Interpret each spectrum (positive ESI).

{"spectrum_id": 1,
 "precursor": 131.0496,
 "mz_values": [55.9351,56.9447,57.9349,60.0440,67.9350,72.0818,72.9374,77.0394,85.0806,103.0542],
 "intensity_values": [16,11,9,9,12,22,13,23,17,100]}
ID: Precursor loses CO to 103.0542. Low-mass fragments fit 103.0542 C8H7+.

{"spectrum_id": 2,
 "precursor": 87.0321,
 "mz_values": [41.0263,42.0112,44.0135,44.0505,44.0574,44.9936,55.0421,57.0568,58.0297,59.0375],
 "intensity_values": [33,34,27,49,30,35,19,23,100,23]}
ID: Precursor loses CO to 59.0375, CH3NO to 42.0112, CH2O2 to 41.0263.

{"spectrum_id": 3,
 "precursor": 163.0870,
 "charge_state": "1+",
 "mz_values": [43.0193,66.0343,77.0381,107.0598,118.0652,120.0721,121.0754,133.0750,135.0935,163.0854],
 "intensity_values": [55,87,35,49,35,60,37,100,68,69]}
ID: Precursor loses CO to 135.0935, CH3NO to 118.0652. Low-mass fragments fit 133.0750 C8H9N2+, 121.0754 C7H9N2+, 118.0652 C8H8N+, 107.0598 C6H7N2+, 77.0381 C6H5+, 66.0343 C4H4N+.

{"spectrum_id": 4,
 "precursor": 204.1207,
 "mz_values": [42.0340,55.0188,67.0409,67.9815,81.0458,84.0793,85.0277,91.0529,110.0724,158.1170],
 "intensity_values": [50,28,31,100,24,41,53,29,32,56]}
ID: Low-mass fragments fit 85.0277 C4H5O2+.

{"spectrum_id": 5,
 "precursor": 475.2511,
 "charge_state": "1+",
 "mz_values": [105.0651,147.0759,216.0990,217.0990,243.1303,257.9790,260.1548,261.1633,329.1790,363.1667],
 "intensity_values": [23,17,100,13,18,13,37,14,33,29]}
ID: Low-mass fragments fit 147.0759 C5H11N2O3+, 105.0651 C3H9N2O2+.

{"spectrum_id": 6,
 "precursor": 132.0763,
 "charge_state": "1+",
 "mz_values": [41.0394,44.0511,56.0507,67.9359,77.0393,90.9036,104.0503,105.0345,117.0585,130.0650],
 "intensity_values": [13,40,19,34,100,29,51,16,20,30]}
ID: Best ion formula, uncertain: C4H10N3O2+. Some main peaks are unassigned, so the spectrum may be mixed.

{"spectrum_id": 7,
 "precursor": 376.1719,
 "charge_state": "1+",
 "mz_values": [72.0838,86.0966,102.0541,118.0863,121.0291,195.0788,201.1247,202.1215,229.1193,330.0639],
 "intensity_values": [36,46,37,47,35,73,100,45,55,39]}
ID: Low-mass fragments fit 118.0863 C5H12NO2+, 102.0541 C4H8NO2+, 86.0966 C5H12N+.

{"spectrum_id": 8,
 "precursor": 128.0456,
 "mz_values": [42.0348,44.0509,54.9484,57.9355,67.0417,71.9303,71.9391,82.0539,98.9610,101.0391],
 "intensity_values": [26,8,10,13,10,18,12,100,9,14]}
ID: Not annotated.

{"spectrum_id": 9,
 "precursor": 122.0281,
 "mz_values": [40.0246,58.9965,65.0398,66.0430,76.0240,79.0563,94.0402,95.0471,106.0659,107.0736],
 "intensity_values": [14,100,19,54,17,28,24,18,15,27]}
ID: Precursor loses CH2O2 to 76.0240.

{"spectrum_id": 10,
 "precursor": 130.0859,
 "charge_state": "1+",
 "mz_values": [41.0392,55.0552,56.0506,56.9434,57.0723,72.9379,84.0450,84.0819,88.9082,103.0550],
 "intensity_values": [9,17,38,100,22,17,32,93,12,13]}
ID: The ion is C6H12NO2+.

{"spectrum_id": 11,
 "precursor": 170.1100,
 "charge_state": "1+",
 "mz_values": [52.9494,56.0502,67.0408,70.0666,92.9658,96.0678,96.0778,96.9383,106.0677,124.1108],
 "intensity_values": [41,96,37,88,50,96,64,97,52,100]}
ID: No annotation.

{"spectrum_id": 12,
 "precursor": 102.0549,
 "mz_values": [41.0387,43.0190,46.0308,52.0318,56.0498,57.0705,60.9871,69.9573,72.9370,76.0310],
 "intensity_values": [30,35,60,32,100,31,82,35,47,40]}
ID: Precursor loses CH2O2 to 56.0498. Low-mass fragments fit 56.0498 C3H6N+, 41.0387 C3H5+.

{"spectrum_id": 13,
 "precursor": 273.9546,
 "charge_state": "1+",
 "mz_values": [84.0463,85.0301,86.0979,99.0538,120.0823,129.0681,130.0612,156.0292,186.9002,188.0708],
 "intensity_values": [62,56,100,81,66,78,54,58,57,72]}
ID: Unassigned.

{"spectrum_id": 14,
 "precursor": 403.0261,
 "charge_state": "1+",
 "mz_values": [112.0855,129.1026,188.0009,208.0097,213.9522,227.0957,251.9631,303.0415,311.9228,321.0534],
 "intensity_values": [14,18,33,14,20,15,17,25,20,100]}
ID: Low-mass fragments fit 129.1026 C6H13N2O+. Ranked ion formulas (unconfirmed): C14H15N2O8S2+, score 0.10.

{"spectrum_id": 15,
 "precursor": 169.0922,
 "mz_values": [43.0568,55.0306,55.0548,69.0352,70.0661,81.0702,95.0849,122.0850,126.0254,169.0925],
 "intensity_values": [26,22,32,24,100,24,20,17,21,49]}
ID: Low-mass fragments fit 95.0849 C7H11+.

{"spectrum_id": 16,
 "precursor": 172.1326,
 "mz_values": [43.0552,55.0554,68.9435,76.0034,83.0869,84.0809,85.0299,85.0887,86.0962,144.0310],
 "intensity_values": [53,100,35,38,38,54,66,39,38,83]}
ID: Ion C9H18NO2+, likely [M+H]+ of C9H17NO2; structure open.

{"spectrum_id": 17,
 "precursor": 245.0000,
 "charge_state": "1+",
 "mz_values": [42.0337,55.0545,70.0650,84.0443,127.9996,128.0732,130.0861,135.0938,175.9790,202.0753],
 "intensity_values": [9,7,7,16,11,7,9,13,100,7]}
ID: Low-mass fragments fit 42.0337 C2H4N+.

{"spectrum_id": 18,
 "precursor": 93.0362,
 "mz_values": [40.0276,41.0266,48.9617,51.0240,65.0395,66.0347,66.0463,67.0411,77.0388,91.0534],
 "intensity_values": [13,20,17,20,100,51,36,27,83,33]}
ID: No confident match or formula.

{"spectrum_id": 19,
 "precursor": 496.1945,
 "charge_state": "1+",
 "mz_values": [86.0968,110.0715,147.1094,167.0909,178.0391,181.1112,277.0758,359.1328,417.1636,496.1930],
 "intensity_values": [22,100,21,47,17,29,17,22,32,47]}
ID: Low-mass fragments fit 86.0968 C5H12N+.

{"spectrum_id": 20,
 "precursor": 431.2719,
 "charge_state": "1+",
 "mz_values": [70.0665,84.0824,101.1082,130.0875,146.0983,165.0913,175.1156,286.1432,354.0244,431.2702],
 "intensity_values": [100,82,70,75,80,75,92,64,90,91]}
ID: Low-mass fragments fit 165.0913 C10H13O2+.

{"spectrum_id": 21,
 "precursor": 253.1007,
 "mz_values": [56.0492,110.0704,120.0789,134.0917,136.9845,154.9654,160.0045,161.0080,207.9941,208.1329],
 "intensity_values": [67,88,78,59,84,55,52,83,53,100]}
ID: Low-mass fragments fit 56.0492 C3H6N+.

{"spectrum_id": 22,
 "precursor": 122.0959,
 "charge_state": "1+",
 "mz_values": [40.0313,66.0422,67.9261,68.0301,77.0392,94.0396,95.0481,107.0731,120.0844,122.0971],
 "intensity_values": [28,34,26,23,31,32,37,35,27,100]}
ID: Ion C8H12N+, likely [M+H]+ of C8H11N; structure open.

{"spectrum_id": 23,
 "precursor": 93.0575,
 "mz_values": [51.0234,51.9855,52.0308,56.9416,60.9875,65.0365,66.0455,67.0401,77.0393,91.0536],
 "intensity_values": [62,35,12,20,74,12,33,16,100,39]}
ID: Low-mass fragments fit 77.0393 C6H5+, 51.0234 C4H3+.

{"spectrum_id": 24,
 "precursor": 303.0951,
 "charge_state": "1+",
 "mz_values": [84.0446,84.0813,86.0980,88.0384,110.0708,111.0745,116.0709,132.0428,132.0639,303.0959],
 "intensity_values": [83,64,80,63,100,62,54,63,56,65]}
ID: Low-mass fragments fit 116.0709 C5H10NO2+, 110.0708 C5H8N3+, 88.0384 C3H6NO2+, 84.0813 C5H10N+, 84.0446 C4H6NO+.

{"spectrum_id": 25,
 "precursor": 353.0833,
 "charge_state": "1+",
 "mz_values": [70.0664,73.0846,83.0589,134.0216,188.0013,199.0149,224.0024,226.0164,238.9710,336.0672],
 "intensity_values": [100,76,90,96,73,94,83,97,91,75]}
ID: Unknown.

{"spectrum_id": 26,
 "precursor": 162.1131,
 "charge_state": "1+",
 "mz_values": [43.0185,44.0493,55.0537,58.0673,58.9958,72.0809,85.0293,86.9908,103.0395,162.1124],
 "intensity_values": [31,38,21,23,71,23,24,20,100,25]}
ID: Precursor loses C3H9N to 103.0395. Low-mass fragments fit 103.0395 C4H7O3+, 72.0809 C4H10N+, 55.0537 C4H7+, 44.0493 C2H6N+, 43.0185 C2H3O+.

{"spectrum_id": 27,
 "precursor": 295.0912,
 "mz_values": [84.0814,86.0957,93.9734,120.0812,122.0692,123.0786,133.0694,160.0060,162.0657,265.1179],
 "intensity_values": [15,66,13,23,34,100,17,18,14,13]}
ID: Low-mass fragments fit 120.0812 C8H10N+, 86.0957 C5H12N+, 84.0814 C5H10N+.

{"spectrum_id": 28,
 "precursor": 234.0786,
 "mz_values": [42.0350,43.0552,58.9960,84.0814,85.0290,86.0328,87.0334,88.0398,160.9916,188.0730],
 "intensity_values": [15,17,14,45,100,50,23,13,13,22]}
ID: Best ion formula, uncertain: C9H16NO4S+. This spectrum alone may not be enough to confirm it. (p = 0.83).
Annotated peaks: 188.0730 C8H14NO2S+ loss of CH2O2 | 85.0290 C4H5O2+ | 84.0814 C5H10N+
Candidates for C9H15NO4S [M+H]+, with the chance of each: CC(C)CC1(C(=O)O)NC(C(=O)O)CS1 (in silico) (13%) | other (87%)

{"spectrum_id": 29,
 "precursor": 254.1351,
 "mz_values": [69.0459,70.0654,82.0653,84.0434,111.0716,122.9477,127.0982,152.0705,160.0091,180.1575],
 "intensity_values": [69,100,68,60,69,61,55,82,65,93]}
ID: Low-mass fragments fit 82.0653 C5H8N+, 70.0654 C4H8N+.

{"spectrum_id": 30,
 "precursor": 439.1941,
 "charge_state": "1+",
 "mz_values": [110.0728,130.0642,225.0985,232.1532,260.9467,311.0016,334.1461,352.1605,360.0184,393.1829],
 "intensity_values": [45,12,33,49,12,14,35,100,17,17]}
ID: Low-mass fragments fit 130.0642 C9H8N+.

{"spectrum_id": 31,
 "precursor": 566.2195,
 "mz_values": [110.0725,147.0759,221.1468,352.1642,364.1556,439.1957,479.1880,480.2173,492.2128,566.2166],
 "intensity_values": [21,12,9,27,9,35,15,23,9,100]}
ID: Low-mass fragments fit 147.0759 C5H11N2O3+. Ranked ion formulas (unconfirmed): C27H35F2N3O6P+, score 0.10.

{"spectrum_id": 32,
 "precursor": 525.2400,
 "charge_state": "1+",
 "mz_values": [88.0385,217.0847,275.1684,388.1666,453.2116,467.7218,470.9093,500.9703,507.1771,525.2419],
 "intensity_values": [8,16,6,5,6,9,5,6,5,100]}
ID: Low-mass fragments fit 88.0385 C3H6NO2+.

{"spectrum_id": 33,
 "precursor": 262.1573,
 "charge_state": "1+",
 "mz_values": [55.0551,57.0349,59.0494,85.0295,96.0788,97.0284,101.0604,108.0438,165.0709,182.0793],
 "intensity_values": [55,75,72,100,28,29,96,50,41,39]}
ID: Low-mass fragments fit 101.0604 C5H9O2+, 59.0494 C3H7O+.

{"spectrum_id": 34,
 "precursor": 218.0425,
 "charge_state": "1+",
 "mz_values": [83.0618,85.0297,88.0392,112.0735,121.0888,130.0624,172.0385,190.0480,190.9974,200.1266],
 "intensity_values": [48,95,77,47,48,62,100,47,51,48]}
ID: Precursor loses CO to 190.0480, CH2O2 to 172.0385. Low-mass fragments fit 88.0392 C3H6NO2+.

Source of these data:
Organism or sample type: Homo sapiens
MS platform: 6545 Q-TOF LC/MS
Title: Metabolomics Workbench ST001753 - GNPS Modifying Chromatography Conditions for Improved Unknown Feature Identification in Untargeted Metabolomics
